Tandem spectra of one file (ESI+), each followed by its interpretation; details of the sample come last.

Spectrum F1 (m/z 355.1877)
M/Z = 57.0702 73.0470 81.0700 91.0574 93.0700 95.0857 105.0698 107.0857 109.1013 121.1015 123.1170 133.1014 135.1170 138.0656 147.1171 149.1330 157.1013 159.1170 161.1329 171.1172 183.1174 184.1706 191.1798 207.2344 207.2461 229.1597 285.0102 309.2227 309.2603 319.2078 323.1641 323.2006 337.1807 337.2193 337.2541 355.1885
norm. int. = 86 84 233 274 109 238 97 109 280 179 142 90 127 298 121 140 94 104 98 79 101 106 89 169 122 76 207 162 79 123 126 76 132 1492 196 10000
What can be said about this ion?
C20H28NaO4+; most likely C20H28O4 as [M+Na]+. No structure assigned. RT 1164 s.

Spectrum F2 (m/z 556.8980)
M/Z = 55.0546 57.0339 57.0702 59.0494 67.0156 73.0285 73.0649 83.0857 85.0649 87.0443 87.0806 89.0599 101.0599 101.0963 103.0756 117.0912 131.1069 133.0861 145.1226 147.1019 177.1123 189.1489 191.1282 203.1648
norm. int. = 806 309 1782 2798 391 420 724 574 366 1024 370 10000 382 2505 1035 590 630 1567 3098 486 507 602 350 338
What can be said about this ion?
Small ions: 145.1226 C8H17O2+, 133.0861 C6H13O3+, 131.1069 C7H15O2+, 117.0912 C6H13O2+, 103.0756 C5H11O2+, 101.0963 C6H13O+, 89.0599 C4H9O2+, 87.0443 C4H7O2+, 83.0857 C6H11+, 73.0649 C4H9O+, 59.0494 C3H7O+, 57.0702 C4H9+, 55.0546 C4H7+. Often a marker: 133.0861 (polyethylene glycol unit), 89.0599 (polyethylene glycol unit); isomers are possible. RT 1164 s.

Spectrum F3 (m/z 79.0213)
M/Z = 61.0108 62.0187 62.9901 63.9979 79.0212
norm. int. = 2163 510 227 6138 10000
ann = [C2H5S+] - - - [C2H7OS+ (precursor)]
Which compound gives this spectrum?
Dimethyl sulfoxide, C[S+](C)[O-]; C2H6OS, [M+H]+. No standard was run. RT 1164 s.
Possible structures for C2H6OS [M+H]+ (probability): Dimethyl sulfoxide, C[S+](C)[O-] 90% | other 10%

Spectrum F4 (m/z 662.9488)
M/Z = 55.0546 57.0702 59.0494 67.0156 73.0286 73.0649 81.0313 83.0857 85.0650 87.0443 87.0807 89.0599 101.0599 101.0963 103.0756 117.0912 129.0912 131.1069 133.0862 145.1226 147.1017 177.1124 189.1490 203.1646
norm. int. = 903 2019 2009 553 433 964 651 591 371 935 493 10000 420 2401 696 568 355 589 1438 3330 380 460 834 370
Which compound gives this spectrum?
Small ions: 145.1226 C8H17O2+, 133.0862 C6H13O3+, 131.1069 C7H15O2+, 117.0912 C6H13O2+, 103.0756 C5H11O2+, 101.0963 C6H13O+, 89.0599 C4H9O2+, 87.0443 C4H7O2+, 83.0857 C6H11+, 73.0649 C4H9O+, 59.0494 C3H7O+, 57.0702 C4H9+, 55.0546 C4H7+. Often a marker: 89.0599 (polyethylene glycol unit); isomers are possible. RT 1165 s.

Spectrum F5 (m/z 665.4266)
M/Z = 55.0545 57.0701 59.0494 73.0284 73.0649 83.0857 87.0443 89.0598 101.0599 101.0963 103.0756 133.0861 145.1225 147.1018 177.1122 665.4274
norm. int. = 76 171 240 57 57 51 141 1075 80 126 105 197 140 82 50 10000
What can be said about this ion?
Ranked ion formulas (unconfirmed): C37H61O10+ 0.81. If right, neutral C37H60O10, [M+H]+. If C37H61O10+: main product ions: 147.1018 C7H15O3+, 145.1225 C8H17O2+, 103.0756 C5H11O2+, 101.0963 C6H13O+, 101.0599 C5H9O2+, 87.0443 C4H7O2+, 83.0857 C6H11+, 73.0649 C4H9O+, 73.0284 C3H5O2+, 59.0494 C3H7O+, 57.0701 C4H9+, 55.0545 C4H7+. RT 1165 s.

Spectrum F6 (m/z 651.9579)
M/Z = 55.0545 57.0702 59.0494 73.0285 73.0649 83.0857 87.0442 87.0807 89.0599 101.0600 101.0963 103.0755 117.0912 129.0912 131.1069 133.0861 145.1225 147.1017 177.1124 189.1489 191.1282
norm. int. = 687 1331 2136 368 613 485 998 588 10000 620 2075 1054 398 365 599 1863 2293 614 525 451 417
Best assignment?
Small ions: 147.1017 C7H15O3+, 145.1225 C8H17O2+, 133.0861 C6H13O3+, 131.1069 C7H15O2+, 103.0755 C5H11O2+, 101.0963 C6H13O+, 101.0600 C5H9O2+, 89.0599 C4H9O2+, 87.0807 C5H11O+, 87.0442 C4H7O2+, 73.0649 C4H9O+, 59.0494 C3H7O+, 57.0702 C4H9+, 55.0545 C4H7+. Often a marker: 133.0861 (polyethylene glycol unit), 89.0599 (polyethylene glycol unit); isomers are possible. RT 1166 s.

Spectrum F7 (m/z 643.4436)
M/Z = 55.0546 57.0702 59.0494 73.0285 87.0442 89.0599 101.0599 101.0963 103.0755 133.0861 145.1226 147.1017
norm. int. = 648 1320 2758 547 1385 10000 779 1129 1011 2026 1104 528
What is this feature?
Small ions: 147.1017 C7H15O3+, 145.1226 C8H17O2+, 133.0861 C6H13O3+, 103.0755 C5H11O2+, 101.0963 C6H13O+, 101.0599 C5H9O2+, 89.0599 C4H9O2+, 87.0442 C4H7O2+, 73.0285 C3H5O2+, 59.0494 C3H7O+, 57.0702 C4H9+, 55.0546 C4H7+. Often a marker: 133.0861 (polyethylene glycol unit), 89.0599 (polyethylene glycol unit); isomers are possible. Ranked ion formulas (unconfirmed): C35H63O10+ 0.32. RT 1167 s.

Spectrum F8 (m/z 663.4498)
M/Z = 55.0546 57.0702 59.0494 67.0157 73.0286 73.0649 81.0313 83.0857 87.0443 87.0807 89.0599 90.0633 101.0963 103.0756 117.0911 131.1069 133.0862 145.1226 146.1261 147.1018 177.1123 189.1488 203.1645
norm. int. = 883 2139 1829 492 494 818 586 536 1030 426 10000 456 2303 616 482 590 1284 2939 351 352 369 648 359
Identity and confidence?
Small ions: 145.1226 C8H17O2+, 133.0862 C6H13O3+, 131.1069 C7H15O2+, 103.0756 C5H11O2+, 101.0963 C6H13O+, 89.0599 C4H9O2+, 87.0443 C4H7O2+, 83.0857 C6H11+, 73.0649 C4H9O+, 59.0494 C3H7O+, 57.0702 C4H9+, 55.0546 C4H7+. Often a marker: 89.0599 (polyethylene glycol unit); isomers are possible. Ranked ion formulas (unconfirmed): C38H63O9+ 0.11. RT 1168 s.

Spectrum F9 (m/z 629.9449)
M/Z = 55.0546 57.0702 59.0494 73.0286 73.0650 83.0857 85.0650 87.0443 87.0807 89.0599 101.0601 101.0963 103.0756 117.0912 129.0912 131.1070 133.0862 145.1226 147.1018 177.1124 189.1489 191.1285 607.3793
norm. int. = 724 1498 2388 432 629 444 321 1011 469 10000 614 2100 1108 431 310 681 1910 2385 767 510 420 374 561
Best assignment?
Small ions: 147.1018 C7H15O3+, 145.1226 C8H17O2+, 133.0862 C6H13O3+, 131.1070 C7H15O2+, 103.0756 C5H11O2+, 101.0963 C6H13O+, 101.0601 C5H9O2+, 89.0599 C4H9O2+, 87.0443 C4H7O2+, 73.0650 C4H9O+, 59.0494 C3H7O+, 57.0702 C4H9+, 55.0546 C4H7+. Often a marker: 133.0862 (polyethylene glycol unit), 89.0599 (polyethylene glycol unit); isomers are possible. RT 1169 s.

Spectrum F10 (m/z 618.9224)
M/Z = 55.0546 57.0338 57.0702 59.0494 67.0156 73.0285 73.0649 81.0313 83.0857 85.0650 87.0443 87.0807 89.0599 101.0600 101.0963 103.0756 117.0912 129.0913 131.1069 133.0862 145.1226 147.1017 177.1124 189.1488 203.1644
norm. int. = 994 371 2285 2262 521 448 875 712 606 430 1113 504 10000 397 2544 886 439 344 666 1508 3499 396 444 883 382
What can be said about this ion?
Small ions: 145.1226 C8H17O2+, 133.0862 C6H13O3+, 131.1069 C7H15O2+, 103.0756 C5H11O2+, 101.0963 C6H13O+, 89.0599 C4H9O2+, 87.0807 C5H11O+, 87.0443 C4H7O2+, 83.0857 C6H11+, 73.0649 C4H9O+, 59.0494 C3H7O+, 57.0702 C4H9+, 55.0546 C4H7+. Often a marker: 133.0862 (polyethylene glycol unit), 89.0599 (polyethylene glycol unit); isomers are possible. RT 1170 s.

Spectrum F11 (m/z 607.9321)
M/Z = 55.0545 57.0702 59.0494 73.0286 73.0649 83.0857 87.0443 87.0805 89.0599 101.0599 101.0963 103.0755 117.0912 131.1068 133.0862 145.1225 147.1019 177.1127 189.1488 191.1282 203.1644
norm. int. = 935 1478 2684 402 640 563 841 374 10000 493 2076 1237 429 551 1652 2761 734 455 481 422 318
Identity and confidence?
Small ions: 147.1019 C7H15O3+, 145.1225 C8H17O2+, 133.0862 C6H13O3+, 131.1068 C7H15O2+, 103.0755 C5H11O2+, 101.0963 C6H13O+, 89.0599 C4H9O2+, 87.0443 C4H7O2+, 83.0857 C6H11+, 73.0649 C4H9O+, 59.0494 C3H7O+, 57.0702 C4H9+, 55.0545 C4H7+. Often a marker: 133.0862 (polyethylene glycol unit), 89.0599 (polyethylene glycol unit); isomers are possible. RT 1171 s.

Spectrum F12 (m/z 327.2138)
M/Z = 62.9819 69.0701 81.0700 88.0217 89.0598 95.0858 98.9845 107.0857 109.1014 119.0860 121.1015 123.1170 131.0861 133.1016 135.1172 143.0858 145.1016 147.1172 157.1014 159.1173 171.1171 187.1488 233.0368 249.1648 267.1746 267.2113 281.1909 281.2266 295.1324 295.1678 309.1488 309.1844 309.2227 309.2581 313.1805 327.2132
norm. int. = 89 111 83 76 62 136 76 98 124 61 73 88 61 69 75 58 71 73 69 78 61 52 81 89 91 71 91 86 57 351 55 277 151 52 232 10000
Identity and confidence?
Ion formula probably C16H32NaO5+. This ion alone may not settle the call. RT 1172 s.

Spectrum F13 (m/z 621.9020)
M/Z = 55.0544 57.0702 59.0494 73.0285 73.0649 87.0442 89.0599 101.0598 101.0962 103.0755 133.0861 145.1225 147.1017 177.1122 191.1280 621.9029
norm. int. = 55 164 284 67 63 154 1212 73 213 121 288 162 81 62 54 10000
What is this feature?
Small ions: 147.1017 C7H15O3+, 145.1225 C8H17O2+, 133.0861 C6H13O3+, 103.0755 C5H11O2+, 101.0962 C6H13O+, 101.0598 C5H9O2+, 89.0599 C4H9O2+, 87.0442 C4H7O2+, 73.0649 C4H9O+, 73.0285 C3H5O2+, 59.0494 C3H7O+, 57.0702 C4H9+. Often a marker: 133.0861 (polyethylene glycol unit), 89.0599 (polyethylene glycol unit); isomers are possible. RT 1172 s.

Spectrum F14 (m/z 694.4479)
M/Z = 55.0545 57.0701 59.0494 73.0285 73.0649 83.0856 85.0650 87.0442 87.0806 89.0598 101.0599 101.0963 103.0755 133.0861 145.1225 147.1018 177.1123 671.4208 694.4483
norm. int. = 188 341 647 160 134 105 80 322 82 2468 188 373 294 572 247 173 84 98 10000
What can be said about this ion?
Small ions: 147.1018 C7H15O3+, 145.1225 C8H17O2+, 133.0861 C6H13O3+, 103.0755 C5H11O2+, 101.0963 C6H13O+, 101.0599 C5H9O2+, 89.0598 C4H9O2+, 87.0442 C4H7O2+, 73.0649 C4H9O+, 73.0285 C3H5O2+, 59.0494 C3H7O+, 57.0701 C4H9+, 55.0545 C4H7+. Often a marker: 133.0861 (polyethylene glycol unit), 89.0598 (polyethylene glycol unit); isomers are possible. RT 1174 s.

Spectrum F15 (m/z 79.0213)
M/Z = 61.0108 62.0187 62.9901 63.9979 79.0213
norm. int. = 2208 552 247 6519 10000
ann = [C2H5S+] - - - [C2H7OS+ (precursor)]
Best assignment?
Dimethyl sulfoxide, C[S+](C)[O-]; C2H6OS, [M+H]+. No standard was run. RT 1174 s.
Possible structures for C2H6OS [M+H]+ (probability): Dimethyl sulfoxide, C[S+](C)[O-] 90% | other 10%

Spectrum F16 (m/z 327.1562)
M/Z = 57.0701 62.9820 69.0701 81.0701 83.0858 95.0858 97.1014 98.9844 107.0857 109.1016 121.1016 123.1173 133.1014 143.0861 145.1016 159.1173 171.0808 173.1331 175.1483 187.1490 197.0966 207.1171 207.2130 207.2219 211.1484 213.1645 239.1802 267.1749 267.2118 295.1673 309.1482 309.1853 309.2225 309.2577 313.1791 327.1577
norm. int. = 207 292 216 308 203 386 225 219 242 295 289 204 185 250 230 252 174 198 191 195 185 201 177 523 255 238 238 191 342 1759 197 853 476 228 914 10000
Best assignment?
C18H24NaO4+; most likely C18H24O4 as [M+Na]+. No structure assigned. RT 1175 s.

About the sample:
Acquired on: Q Exactive HF
Study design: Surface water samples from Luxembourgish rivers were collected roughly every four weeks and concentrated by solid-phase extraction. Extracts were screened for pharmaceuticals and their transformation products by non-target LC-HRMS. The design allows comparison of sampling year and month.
Material: river surface water
Extract: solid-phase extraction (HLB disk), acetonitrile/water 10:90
Method: LC-HRMS Q Exactive HF, positive mode
Setting: river, Luxembourg monitoring
Data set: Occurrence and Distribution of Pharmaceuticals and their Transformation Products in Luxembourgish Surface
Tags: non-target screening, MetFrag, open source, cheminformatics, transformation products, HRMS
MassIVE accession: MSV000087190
